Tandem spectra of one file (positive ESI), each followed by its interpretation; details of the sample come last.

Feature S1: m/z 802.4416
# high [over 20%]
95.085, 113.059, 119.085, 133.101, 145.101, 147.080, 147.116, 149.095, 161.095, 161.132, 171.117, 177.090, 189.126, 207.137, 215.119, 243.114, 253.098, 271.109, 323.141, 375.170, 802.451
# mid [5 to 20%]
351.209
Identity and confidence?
Small ions: 147.116 C11H15+, 145.101 C11H13+, 133.101 C10H13+, 119.085 C9H11+, 113.059 C6H9O2+, 95.085 C7H11+. tR 634 s.

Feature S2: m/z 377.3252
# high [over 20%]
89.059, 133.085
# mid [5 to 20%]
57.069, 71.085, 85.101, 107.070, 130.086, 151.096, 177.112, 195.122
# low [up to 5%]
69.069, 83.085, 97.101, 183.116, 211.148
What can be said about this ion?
Tentatively 2-[2-[2-(2-tridecoxyethoxy)ethoxy]ethoxy]ethanol, CCCCCCCCCCCCCOCCOCCOCCOCCO or a related isomer (C21H44O5, [M+H]+). tR 634 s.
Peak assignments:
m/z 195.122 C8H19O5+
m/z 151.096 C6H15O4+
m/z 107.070 C4H11O3+
m/z 85.101 C6H13+
m/z 71.085 C5H11+
m/z 57.069 C4H9+
Candidates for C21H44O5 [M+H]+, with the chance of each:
2-[2-[2-(2-tridecoxyethoxy)ethoxy]ethoxy]ethanol, CCCCCCCCCCCCCOCCOCCOCCOCCO (0.57)
other (0.43)

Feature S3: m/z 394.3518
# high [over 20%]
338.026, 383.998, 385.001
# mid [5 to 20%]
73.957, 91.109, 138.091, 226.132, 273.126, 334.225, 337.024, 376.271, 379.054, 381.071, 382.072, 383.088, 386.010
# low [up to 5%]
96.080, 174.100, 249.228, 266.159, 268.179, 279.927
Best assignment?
Ion formula probably C21H48NO5+. Another ion of the same compound would help confirm this. tR 635 s.

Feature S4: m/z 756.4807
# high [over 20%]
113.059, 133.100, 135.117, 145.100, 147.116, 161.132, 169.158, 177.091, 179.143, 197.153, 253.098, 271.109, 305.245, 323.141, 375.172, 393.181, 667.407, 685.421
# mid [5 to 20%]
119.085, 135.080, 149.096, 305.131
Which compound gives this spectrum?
Small ions: 169.158 C11H21O+, 161.132 C12H17+, 135.117 C10H15+, 135.080 C9H11O+, 133.100 C10H13+, 119.085 C9H11+, 113.059 C6H9O2+. tR 637 s.

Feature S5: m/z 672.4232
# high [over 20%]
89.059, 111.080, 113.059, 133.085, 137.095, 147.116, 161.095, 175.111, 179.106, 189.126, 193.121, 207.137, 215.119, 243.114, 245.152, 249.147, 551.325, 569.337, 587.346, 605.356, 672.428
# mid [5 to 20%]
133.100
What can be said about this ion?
Formula candidates: C35H63NO9P+ (95% of fragment height). If C35H63NO9P+: assigned ions: 605.356 C34H54O7P+, 587.346 C34H52O6P+, 569.337 C34H50O5P+, 249.147 C15H21O3+, 245.152 C16H21O2+, 243.114 C12H20O3P+, 207.137 C13H19O2+, 193.121 C12H17O2+, 189.126 C13H17O+, 179.106 C11H15O2+, 175.111 C12H15O+, 161.095 C11H13O+, 147.116 C11H15+, 137.095 C9H13O+, 133.100 C10H13+, 113.059 C6H9O2+, 111.080 C7H11O+. tR 638 s.

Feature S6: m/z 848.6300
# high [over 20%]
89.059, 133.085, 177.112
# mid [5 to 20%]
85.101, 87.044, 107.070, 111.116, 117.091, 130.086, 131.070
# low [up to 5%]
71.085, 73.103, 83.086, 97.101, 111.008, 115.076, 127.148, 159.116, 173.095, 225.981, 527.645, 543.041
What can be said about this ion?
Ion C42H90NO15+, likely [M+NH4]+ of C42H86O15; structure open. tR 639 s.
Peak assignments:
m/z 177.112 C8H17O4+
m/z 133.085 C6H13O3+
m/z 131.070 C6H11O3+
m/z 117.091 C6H13O2+
m/z 111.116 C8H15+
m/z 107.070 C4H11O3+
m/z 89.059 C4H9O2+
m/z 87.044 C4H7O2+
m/z 85.101 C6H13+
Candidates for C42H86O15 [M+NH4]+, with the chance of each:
CCCCCCCCCCCCCCOCCOCCOCCOCCOCCOCCOCCOCCOCCOCCOCCOCCOCCOCCO (0.47)
other (0.53)

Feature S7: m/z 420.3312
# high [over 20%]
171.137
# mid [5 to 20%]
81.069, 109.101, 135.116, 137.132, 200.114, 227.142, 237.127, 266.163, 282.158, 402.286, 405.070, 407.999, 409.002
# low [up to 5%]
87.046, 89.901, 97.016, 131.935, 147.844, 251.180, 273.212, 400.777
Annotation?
Composition C22H46NO6+; not identified further. A better scan would help confirm this. tR 641 s.
Peak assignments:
m/z 227.142 C16H19O+
m/z 171.137 C10H19O2+
m/z 137.132 C10H17+
m/z 135.116 C10H15+
m/z 109.101 C8H13+
m/z 81.069 C6H9+

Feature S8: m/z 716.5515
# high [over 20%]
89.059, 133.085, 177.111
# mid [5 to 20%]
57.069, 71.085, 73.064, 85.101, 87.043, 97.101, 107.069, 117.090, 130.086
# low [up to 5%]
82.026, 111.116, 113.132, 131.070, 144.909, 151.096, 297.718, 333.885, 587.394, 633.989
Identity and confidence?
Tentatively CCCCCCCCCCCCCCOCCOCCOCCOCCOCCOCCOCCOCCOCCOCCOCCO or a related isomer (C36H74O12, [M+NH4]+). tR 643 s.
Peak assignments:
m/z 177.111 C8H17O4+
m/z 151.096 C6H15O4+
m/z 133.085 C6H13O3+
m/z 131.070 C6H11O3+
m/z 117.090 C6H13O2+
m/z 111.116 C8H15+
m/z 107.069 C4H11O3+
m/z 97.101 C7H13+
m/z 89.059 C4H9O2+
m/z 87.043 C4H7O2+
m/z 85.101 C6H13+
m/z 73.064 C4H9O+
m/z 71.085 C5H11+
m/z 57.069 C4H9+
Candidates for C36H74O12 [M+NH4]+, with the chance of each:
CCCCCCCCCCCCCCOCCOCCOCCOCCOCCOCCOCCOCCOCCOCCOCCO (0.55)
other (0.45)

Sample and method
Source given for the study: environmental samples
Acquired on: LTQ Orbitrap Elite
Preparation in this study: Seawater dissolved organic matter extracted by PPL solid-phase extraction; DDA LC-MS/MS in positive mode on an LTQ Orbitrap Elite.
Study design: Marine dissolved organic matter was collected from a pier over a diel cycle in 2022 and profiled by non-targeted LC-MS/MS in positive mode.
Setting: coastal pier, diel sampling
Method: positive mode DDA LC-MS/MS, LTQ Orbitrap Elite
Extract: PPL solid-phase extraction
Material: seawater dissolved organic matter
Project: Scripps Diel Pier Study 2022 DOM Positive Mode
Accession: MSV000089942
